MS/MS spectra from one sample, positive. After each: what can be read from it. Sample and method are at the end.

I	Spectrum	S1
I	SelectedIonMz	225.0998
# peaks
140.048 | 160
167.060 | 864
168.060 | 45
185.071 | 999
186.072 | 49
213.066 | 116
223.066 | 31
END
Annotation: Composition C12H14N2NaO+; not identified further. This ion alone may not settle the call. Eluted at 205 s.

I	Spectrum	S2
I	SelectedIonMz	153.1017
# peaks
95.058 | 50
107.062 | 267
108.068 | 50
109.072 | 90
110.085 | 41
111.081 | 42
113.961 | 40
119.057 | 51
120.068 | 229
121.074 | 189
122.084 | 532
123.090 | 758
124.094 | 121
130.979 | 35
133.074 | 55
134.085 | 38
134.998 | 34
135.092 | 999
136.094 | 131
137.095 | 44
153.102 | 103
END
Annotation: Precursor loses H2O to 135.092, CH2O to 123.090, CH4O to 121.074. Ion C8H13N2O+, likely [M+H]+ of C8H12N2O; structure open. Likely class: Diazines. A better scan would help confirm this. Eluted at 63 s.
Ranked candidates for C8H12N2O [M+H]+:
2-(3,6-dimethylpyrazin-2-yl)ethanol, Cc1cnc(C)c(CCO)n1: 13%
CCc1cncc(CCO)n1 (in silico): 3%
Cc1cnc(CCO)c(C)n1 (in silico): 3%
CCc1cnc(CCO)cn1 (in silico): 3%
something else: 78%

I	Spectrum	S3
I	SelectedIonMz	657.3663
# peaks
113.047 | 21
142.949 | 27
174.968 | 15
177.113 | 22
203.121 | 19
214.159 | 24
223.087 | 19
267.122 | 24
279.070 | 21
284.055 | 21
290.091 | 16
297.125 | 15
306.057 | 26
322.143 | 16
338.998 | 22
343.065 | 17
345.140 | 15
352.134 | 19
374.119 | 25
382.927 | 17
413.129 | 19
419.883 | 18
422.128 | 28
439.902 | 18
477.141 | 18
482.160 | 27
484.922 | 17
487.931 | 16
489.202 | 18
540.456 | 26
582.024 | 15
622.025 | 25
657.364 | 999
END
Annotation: Composition C28H58NaO15+; not identified further. This ion alone may not settle the call. Eluted at 199 s.

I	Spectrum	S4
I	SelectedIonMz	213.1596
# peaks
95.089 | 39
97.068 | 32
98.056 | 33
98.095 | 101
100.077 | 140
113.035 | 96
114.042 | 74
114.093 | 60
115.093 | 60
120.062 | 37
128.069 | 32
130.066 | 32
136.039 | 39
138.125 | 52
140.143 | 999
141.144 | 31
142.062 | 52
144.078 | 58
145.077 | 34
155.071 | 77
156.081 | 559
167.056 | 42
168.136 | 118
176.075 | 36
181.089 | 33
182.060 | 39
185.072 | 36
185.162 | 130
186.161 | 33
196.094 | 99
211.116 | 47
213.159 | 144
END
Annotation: Ion C11H21N2O2+, likely [M+H]+ of C11H20N2O2; structure open. Likely class: Carboxylic acids and derivatives. Eluted at 193 s.
Ranked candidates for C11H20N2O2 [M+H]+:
Brivaracetam, CCCC1CC(=O)N(C(CC)C(N)=O)C1: 12%
3-[(2S)-butan-2-yl]-6-propan-2-ylpiperazine-2,5-dione, CCC(C)C1NC(=O)C(C(C)C)NC1=O: 7%
something else: 81%

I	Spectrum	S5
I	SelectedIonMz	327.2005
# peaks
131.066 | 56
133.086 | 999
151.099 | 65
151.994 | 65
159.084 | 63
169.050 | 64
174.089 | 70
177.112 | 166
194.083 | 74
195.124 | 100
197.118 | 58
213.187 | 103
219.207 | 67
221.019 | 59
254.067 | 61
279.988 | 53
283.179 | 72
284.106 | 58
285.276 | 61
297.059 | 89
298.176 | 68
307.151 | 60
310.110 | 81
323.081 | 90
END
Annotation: [M+H]+ of C14H30O8, probably heptaethylene glycol, OCCOCCOCCOCCOCCOCCOCCO. Likely class: Organooxygen compounds. Eluted at 151 s.
Ranked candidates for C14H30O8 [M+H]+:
heptaethylene glycol, OCCOCCOCCOCCOCCOCCOCCO: 71%
something else: 29%

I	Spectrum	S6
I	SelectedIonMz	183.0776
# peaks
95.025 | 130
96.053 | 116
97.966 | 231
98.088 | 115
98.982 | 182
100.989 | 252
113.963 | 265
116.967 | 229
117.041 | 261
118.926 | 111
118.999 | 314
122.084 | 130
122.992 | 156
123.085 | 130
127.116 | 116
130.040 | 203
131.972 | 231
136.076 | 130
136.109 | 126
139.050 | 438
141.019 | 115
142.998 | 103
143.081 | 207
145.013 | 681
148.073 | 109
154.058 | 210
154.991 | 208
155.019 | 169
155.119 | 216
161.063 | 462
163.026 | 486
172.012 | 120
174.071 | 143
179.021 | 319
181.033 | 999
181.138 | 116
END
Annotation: Tentative composition C6H16O4P+. This spectrum alone may not be enough to confirm it. Much of the strong signal is not assigned to this ion. Eluted at 152 s.

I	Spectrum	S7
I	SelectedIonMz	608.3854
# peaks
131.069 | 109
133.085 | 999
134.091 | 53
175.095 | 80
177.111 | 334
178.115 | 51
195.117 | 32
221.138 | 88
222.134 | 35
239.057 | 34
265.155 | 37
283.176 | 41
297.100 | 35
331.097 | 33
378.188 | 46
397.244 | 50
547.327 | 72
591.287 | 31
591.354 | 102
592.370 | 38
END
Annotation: Precursor loses NH3 to 591.354. [M+NH4]+ of C26H54O14, probably HO-PEG13-OH, OCCOCCOCCOCCOCCOCCOCCOCCOCCOCCOCCOCCOCCO. Eluted at 193 s.
Ranked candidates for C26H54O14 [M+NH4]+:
HO-PEG13-OH, OCCOCCOCCOCCOCCOCCOCCOCCOCCOCCOCCOCCOCCO: 85%
something else: 15%

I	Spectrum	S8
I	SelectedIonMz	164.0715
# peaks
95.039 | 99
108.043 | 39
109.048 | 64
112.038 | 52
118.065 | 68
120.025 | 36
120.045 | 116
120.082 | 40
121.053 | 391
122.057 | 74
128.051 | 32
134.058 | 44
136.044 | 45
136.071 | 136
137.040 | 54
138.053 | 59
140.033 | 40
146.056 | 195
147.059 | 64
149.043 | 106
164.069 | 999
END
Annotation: Precursor loses CO2 to 120.082, CH2O2 to 118.065. Composition C9H10NO2+; not identified further. A better scan would help confirm this. Eluted at 137 s.

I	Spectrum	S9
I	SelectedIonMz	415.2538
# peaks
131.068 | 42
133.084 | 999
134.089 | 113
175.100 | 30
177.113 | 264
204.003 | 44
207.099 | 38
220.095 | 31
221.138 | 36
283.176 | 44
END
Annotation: [M+H]+ of C18H38O10, probably Nonaethylene glycol, OCCOCCOCCOCCOCCOCCOCCOCCOCCO. A better scan would help confirm this. Eluted at 171 s.
Ranked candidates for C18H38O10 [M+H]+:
Nonaethylene glycol, OCCOCCOCCOCCOCCOCCOCCOCCOCCO: 74%
COCOCOCCCOCOCCCOCOCCCOCCOCCO: 4%
something else: 22%

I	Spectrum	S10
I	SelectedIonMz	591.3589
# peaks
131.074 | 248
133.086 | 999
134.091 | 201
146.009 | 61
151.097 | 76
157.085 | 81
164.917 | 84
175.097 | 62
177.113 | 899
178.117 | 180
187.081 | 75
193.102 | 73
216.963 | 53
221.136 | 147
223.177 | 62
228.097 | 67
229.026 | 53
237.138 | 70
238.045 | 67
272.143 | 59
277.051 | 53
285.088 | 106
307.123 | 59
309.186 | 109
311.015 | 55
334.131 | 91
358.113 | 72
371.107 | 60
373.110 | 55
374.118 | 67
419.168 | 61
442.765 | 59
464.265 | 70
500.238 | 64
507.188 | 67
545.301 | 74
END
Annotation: [M+H]+ of C26H54O14, probably HO-PEG13-OH, OCCOCCOCCOCCOCCOCCOCCOCCOCCOCCOCCOCCOCCO. Likely class: Organooxygen compounds. Eluted at 193 s.
Ranked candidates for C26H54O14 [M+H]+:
HO-PEG13-OH, OCCOCCOCCOCCOCCOCCOCCOCCOCCOCCOCCOCCOCCO: 83%
something else: 17%

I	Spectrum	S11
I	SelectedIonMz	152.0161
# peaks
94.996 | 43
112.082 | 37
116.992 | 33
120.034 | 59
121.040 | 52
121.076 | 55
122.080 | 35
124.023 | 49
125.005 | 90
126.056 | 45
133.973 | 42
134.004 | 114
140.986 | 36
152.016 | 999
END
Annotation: Precursor loses H2O to 134.004, HCN to 125.005. Ion C7H6NOS+, likely [M+H]+ of C7H5NOS; structure open. Eluted at 144 s.

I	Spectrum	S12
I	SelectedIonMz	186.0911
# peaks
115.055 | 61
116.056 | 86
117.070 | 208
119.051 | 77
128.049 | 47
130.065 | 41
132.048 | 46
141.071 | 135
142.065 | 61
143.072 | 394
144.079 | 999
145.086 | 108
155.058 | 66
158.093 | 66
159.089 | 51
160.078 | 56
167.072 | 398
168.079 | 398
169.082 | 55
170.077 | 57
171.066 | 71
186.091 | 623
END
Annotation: Precursor loses H2O to 168.079, C2H2O to 144.079. Ion C12H12NO+, likely [M+H]+ of C12H11NO; structure open. A better scan would help confirm this. Eluted at 203 s.

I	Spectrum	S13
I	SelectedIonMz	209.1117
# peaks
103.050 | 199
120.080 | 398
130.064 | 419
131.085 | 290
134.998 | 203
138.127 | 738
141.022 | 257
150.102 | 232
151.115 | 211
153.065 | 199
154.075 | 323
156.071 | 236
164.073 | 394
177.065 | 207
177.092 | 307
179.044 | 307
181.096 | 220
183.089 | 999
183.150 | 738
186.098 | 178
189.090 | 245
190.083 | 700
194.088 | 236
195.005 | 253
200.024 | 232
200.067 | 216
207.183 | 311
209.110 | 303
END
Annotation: By mass alone: 131.085 C10H11+, 120.080 C8H10N+. Eluted at 207 s.

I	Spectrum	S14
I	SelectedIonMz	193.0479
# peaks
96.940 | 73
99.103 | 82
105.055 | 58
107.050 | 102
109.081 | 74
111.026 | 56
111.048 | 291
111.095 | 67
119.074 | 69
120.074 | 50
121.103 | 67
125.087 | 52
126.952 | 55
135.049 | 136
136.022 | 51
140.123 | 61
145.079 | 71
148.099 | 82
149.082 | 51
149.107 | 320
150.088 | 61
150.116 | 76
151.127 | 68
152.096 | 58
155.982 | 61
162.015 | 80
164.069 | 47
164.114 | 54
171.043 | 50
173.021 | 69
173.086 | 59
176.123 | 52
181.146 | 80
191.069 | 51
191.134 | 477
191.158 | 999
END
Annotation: By mass alone: 107.050 C7H7O+, 105.055 C4H9O3+. Eluted at 137 s.

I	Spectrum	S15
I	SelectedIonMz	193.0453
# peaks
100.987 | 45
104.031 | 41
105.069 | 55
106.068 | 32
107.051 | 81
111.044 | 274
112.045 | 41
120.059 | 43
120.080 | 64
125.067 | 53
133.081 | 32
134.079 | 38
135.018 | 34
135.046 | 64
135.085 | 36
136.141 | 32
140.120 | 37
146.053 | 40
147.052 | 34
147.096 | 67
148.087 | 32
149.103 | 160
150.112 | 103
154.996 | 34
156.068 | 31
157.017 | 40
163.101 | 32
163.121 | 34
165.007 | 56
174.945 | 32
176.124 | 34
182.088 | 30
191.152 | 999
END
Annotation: No confident match or formula. Eluted at 136 s.

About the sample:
Species: Actinomycetes
Preparation in this study: Actinomycete culture extracts (ethyl acetate, DCM/MeOH and other fractions); UltiMate 3000 UPLC with Bruker Maxis Q-TOF, ESI.
Study design: Actinomycete strains were extracted with different solvents and profiled by LC-MS/MS to mine peptides and other novel compounds. The design compares extracts of several strains and extraction fractions.
Project: T ISH SEVEN STRAIN MODELLING
